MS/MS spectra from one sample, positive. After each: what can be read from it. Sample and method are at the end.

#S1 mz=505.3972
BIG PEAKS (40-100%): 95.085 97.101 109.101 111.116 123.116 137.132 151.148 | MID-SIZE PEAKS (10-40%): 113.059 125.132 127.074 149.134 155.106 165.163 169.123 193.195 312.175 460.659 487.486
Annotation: Formula candidates: C30H53N2O4+ (78% of fragment height). Top candidate: [M+H]+ of C30H52N2O4. Under C30H53N2O4+: assigned ions: 193.195 C14H25+, 165.163 C12H21+, 155.106 C9H15O2+, 151.148 C11H19+, 137.132 C10H17+, 127.074 C7H11O2+, 125.132 C9H17+, 123.116 C9H15+, 113.059 C6H9O2+, 111.116 C8H15+, 109.101 C8H13+, 97.101 C7H13+, 95.085 C7H11+. It comes off at 3636 s.

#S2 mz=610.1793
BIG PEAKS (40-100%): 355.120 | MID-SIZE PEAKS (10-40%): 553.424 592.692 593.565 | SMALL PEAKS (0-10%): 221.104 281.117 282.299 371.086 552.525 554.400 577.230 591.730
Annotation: Reads as siloxane background ion. A better scan would help confirm this. It comes off at 3641 s.

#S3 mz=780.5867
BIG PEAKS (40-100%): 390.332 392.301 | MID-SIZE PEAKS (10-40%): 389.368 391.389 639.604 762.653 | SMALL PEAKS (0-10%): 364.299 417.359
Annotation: Ion formula probably C45H83NO7P+. It comes off at 3642 s.

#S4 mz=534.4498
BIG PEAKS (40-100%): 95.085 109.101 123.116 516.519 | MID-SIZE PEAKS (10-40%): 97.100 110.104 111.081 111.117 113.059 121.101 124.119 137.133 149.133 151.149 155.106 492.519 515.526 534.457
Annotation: Ion formula probably C33H60NO4+. It comes off at 3645 s.
Peaks: 155.106: C9H15O2+; 149.133: C11H17+; 137.133: C10H17+; 123.116: C9H15+; 121.101: C9H13+; 113.059: C6H9O2+; 111.117: C8H15+; 111.081: C7H11O+; 109.101: C8H13+; 97.100: C7H13+; 95.085: C7H11+

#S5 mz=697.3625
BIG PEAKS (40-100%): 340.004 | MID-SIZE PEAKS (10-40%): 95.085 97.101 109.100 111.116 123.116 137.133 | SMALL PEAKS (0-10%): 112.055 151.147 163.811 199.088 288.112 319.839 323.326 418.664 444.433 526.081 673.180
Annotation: By mass alone: 151.147 C11H19+, 137.133 C10H17+, 123.116 C9H15+, 111.116 C8H15+, 109.100 C8H13+, 97.101 C7H13+, 95.085 C7H11+. It comes off at 3653 s.

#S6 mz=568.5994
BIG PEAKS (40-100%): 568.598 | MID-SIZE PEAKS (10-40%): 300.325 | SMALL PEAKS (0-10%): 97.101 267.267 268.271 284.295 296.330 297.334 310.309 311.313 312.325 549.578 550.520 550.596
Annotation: C37H78NO2+; most likely C37H77NO2 as [M+H]+. No structure assigned. A better scan would help confirm this. It comes off at 3662 s.
Possible structures for C37H77NO2 [M+H]+ (probability): 1-[2-hydroxyoctadecyl(methyl)amino]octadecan-2-ol, CCCCCCCCCCCCCCCCC(O)CN(C)CC(O)CCCCCCCCCCCCCCCC: 34%; CCCCCCCCCCCCCCCCCC[N+](C)([O-])CC(O)CCCCCCCCCCCCCCCC (in silico): 5%; other: 61%
Peaks: 568.598: precursor; 312.325: C20H42NO+; 310.309: C20H40NO+; 300.325: C19H42NO+; 296.330: C20H42N+; 284.295: C18H38NO+; 267.267: C18H35O+; 97.101: C7H13+

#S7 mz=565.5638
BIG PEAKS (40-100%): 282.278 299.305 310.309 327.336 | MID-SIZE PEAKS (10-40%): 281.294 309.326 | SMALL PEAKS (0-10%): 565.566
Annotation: Likely N-[2-(hexadecanoylamino)ethyl]octadecanamide, CCCCCCCCCCCCCCCCCC(=O)NCCNC(=O)CCCCCCCCCCCCCCC or a close isomer (C36H72N2O2, [M+H]+). Likely class: Fatty Acyls. It comes off at 3667 s.
Possible structures for C36H72N2O2 [M+H]+ (probability): N-[2-(hexadecanoylamino)ethyl]octadecanamide, CCCCCCCCCCCCCCCCCC(=O)NCCNC(=O)CCCCCCCCCCCCCCC: 73%; other: 27%
Peaks: 565.566: precursor; 327.336: C20H43N2O+; 310.309: C20H40NO+; 309.326: C20H41N2+; 299.305: C18H39N2O+; 282.278: C18H36NO+; 281.294: C18H37N2+

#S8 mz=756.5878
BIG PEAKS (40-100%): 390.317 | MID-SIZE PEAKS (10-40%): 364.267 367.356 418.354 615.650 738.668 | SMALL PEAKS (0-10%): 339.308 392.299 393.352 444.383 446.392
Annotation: Composition C43H83NO7P+; not identified further. A better scan would help confirm this. It comes off at 3683 s.

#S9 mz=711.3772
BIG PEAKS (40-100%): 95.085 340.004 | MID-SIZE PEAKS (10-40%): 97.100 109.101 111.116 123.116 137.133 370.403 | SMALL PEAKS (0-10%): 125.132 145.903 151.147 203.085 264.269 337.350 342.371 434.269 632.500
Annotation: By mass alone: 151.147 C11H19+, 137.133 C10H17+, 125.132 C9H17+, 123.116 C9H15+, 111.116 C8H15+, 109.101 C8H13+, 97.100 C7H13+, 95.085 C7H11+. It comes off at 3697 s.

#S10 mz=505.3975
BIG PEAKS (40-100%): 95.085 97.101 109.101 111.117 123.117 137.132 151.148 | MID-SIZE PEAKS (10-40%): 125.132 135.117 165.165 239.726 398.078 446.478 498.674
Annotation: By mass alone: 151.148 C11H19+, 137.132 C10H17+, 125.132 C9H17+, 123.117 C9H15+, 111.117 C8H15+, 109.101 C8H13+, 97.101 C7H13+, 95.085 C7H11+. It comes off at 3698 s.

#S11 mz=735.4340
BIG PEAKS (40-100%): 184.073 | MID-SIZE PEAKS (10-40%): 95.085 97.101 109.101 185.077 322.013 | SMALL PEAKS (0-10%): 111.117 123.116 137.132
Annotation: By mass alone: 123.116 C9H15+, 109.101 C8H13+, 97.101 C7H13+, 95.085 C7H11+. It comes off at 3709 s.

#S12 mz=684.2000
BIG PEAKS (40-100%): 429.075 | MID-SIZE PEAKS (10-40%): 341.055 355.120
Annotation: Reads as siloxane background ion. A better scan would help confirm this. It comes off at 3714 s.

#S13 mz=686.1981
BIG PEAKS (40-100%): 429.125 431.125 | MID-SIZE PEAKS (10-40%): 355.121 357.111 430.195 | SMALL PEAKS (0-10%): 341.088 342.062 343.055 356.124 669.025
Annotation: Reads as siloxane background ion. A better scan would help confirm this. It comes off at 3714 s.

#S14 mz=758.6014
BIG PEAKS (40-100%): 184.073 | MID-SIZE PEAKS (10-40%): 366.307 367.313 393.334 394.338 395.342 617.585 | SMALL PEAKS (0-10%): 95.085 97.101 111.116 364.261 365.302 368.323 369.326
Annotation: Ion formula probably C43H85NO7P+. Likely class: Glycerophospholipids. It comes off at 3715 s.
Peaks: 617.585: C41H77O3+; 393.334: C25H45O3+; 365.302: C23H41O3+; 184.073: C5H15NO4P+; 97.101: C7H13+

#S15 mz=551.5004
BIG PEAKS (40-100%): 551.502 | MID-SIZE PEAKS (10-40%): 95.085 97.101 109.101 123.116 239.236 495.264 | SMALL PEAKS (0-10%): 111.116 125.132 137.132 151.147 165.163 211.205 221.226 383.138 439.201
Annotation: Composition C35H67O4+; not identified further. Likely class: Glycerolipids. It comes off at 3725 s.
Peaks: 551.502: precursor; 239.236: C16H31O+; 221.226: C16H29+; 211.205: C14H27O+; 165.163: C12H21+; 151.147: C11H19+; 137.132: C10H17+; 125.132: C9H17+; 123.116: C9H15+; 111.116: C8H15+; 109.101: C8H13+; 97.101: C7H13+; 95.085: C7H11+

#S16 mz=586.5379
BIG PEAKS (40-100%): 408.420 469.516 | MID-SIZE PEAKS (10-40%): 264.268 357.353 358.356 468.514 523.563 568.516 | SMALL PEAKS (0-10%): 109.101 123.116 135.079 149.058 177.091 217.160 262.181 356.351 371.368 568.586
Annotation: Ion formula probably C35H72NO5+. It comes off at 3725 s.

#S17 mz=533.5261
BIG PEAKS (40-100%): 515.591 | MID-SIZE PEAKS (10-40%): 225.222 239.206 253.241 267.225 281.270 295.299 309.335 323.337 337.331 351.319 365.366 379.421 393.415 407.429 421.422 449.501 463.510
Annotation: Composition C36H69O2+; not identified further. A better scan would help confirm this. Some main peaks are unassigned, so the spectrum may be mixed. It comes off at 3736 s.

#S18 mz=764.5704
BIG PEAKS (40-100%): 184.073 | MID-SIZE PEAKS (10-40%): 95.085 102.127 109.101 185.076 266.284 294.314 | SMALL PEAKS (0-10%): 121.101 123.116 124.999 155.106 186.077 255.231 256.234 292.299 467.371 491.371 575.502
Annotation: By mass alone: 155.106 C9H15O2+, 123.116 C9H15+, 109.101 C8H13+, 102.127 C6H16N+, 95.085 C7H11+. It comes off at 3747 s.

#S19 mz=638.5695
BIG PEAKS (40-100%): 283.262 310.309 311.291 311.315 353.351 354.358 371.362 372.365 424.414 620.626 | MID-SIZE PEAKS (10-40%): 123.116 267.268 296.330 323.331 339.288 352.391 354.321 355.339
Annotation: Composition C39H76NO5+; not identified further. It comes off at 3752 s.

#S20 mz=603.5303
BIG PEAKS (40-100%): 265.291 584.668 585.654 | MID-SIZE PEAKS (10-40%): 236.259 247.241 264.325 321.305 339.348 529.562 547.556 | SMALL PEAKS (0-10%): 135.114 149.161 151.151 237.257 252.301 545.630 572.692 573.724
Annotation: Composition C39H71O4+; not identified further. A better scan would help confirm this. It comes off at 3759 s.

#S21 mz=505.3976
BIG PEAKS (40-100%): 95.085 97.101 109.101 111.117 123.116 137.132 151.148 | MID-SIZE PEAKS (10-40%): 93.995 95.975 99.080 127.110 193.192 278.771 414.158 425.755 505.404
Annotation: Formula candidates: C28H58O5P+ (73% of fragment height). By mass alone: 151.148 C11H19+, 137.132 C10H17+, 123.116 C9H15+, 111.117 C8H15+, 109.101 C8H13+, 97.101 C7H13+, 95.085 C7H11+. It comes off at 3763 s.

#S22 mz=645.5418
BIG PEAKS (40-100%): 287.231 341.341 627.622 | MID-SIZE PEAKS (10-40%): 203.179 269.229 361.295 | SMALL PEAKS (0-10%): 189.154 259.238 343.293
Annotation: Ion formula probably C41H73O5+. Some main peaks are unassigned, so the spectrum may be mixed. It comes off at 3764 s.

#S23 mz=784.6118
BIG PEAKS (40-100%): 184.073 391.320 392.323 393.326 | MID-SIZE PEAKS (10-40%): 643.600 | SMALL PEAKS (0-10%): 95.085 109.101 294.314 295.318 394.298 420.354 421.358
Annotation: Ion formula probably C45H85NO7P+. What was isolated is the M+2 isotope of that ion. It comes off at 3766 s.

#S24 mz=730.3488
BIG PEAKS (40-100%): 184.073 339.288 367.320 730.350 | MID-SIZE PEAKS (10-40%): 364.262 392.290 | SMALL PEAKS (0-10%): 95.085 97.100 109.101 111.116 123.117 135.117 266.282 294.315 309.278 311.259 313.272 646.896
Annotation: By mass alone: 135.117 C10H15+, 123.117 C9H15+, 109.101 C8H13+, 95.085 C7H11+. It comes off at 3768 s.

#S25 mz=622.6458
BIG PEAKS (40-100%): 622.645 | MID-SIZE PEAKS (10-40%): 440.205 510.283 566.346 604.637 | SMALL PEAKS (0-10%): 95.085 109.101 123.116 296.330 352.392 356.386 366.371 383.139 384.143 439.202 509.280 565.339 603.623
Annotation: Ion formula probably C41H84NO2+. This ion alone may not settle the call. It comes off at 3771 s.

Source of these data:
Species: Homo sapiens
MS platform: LTQ Orbitrap Velos
Preparation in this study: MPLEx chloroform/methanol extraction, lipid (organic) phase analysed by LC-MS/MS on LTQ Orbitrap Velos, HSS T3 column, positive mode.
Run details: treatment: icMERS-CoV infection; time: 12 h; extract: MPLEx chloroform phase (lipids); material: primary human microvascular endothelial cells; method: lipidomics, positive mode, HSS T3 column, LTQ Orbitrap Velos
Study: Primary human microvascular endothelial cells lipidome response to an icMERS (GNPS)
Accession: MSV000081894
